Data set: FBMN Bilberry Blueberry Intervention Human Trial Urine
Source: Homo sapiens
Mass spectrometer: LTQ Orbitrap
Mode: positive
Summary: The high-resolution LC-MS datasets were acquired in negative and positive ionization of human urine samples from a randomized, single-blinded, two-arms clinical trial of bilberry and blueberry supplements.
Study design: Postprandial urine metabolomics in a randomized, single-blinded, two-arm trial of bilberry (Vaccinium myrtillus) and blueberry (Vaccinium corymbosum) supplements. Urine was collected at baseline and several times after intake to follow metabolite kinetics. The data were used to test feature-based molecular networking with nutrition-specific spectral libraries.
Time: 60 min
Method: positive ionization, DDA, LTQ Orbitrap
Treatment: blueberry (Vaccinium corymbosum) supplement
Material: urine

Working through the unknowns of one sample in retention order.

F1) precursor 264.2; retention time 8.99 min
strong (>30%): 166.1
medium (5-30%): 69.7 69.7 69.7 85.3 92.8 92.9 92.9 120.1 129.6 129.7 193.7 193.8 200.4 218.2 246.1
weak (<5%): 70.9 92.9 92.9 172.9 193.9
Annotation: Likely formula C15H21NO3 ([M+H]+, ion C15H22NO3+). A better scan would help confirm this.
Candidates for C15H21NO3 [M+H]+, with the chance of each: 2-(4-methylpentanoylamino)-3-phenylpropanoic acid, CC(C)CCC(=O)NC(Cc1ccccc1)C(=O)O (0.09); Phe-C6:0, CCCCCC(=O)NC(Cc1ccccc1)C(=O)O (0.09); something else (0.82)

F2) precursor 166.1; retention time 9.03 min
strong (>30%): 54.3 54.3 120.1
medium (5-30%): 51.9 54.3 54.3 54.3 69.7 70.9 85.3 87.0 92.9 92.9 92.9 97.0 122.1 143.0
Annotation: Tentative composition C9H12NO2+. A better scan would help confirm this.

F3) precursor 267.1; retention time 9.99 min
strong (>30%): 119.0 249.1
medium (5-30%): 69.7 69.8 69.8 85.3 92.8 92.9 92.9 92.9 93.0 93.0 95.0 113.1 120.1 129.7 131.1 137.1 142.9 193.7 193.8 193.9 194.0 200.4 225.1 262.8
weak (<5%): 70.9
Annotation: Likely formula C14H18O5 ([M+H]+, ion C14H19O5+). A better scan would help confirm this.
